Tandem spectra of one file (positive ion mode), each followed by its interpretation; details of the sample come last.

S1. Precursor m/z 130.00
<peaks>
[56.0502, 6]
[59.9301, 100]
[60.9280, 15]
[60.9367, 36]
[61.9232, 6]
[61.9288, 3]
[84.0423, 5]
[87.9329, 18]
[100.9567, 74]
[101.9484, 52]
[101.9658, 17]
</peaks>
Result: Likely inorganic or metal-containing ion. Eluted at 802 s.

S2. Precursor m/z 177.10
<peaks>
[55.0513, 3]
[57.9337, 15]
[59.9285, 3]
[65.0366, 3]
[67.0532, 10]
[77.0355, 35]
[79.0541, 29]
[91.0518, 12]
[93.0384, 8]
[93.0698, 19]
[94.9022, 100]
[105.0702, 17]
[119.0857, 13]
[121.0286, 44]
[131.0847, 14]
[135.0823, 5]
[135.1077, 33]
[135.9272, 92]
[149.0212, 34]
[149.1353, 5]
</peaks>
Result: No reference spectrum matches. No confident formula. Low-mass fragments fit 93.0698 C7H9+, 79.0541 C6H7+. Eluted at 802 s.

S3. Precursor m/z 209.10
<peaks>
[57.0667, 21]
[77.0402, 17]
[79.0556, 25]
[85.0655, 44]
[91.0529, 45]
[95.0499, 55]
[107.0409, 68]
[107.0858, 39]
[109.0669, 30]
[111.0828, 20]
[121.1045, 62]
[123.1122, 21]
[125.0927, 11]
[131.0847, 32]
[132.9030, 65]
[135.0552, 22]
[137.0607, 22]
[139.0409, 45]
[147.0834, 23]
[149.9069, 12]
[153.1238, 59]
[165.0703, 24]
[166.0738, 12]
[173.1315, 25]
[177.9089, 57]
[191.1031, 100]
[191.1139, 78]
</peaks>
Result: Likely inorganic or metal-containing ion. This scan alone may not settle the call. Eluted at 802 s.

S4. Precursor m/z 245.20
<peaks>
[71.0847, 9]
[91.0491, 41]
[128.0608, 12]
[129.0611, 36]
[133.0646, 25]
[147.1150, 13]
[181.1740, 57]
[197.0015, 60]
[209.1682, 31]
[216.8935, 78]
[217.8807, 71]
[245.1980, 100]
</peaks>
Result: Likely inorganic or metal-containing ion. This scan alone may not settle the call. Eluted at 803 s.

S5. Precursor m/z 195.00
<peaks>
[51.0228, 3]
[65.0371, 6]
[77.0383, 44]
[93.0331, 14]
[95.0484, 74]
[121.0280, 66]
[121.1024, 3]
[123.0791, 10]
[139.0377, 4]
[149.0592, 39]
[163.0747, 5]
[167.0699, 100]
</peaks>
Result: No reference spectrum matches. No confident formula. Low-mass fragments fit 121.0280 C7H5O2+. Eluted at 802 s.

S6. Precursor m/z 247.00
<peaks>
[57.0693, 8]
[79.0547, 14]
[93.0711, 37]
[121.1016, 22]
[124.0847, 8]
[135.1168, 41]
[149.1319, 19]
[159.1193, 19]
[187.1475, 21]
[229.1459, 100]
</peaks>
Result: Likely inorganic or metal-containing ion. This scan alone may not settle the call. Eluted at 803 s.

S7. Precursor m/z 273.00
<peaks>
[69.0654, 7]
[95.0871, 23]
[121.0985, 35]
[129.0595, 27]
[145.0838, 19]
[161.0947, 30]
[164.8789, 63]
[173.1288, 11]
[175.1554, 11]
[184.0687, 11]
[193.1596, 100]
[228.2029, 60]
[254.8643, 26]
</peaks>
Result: Likely inorganic or metal-containing ion. This scan alone may not settle the call. Eluted at 803 s.

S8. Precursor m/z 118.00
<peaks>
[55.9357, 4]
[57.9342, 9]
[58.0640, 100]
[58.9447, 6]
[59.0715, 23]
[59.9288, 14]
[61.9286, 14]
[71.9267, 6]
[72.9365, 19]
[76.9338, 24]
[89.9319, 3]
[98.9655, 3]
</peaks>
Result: Likely inorganic or metal-containing ion. This scan alone may not settle the call. Eluted at 802 s.

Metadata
Organism: Mus musculus
MS platform: ABI Sciex 5600 TripleTOF
Genotype: Ahr heterozygous (Ahr+/-)
Material: serum
Treatment: none (chow diet)
Project: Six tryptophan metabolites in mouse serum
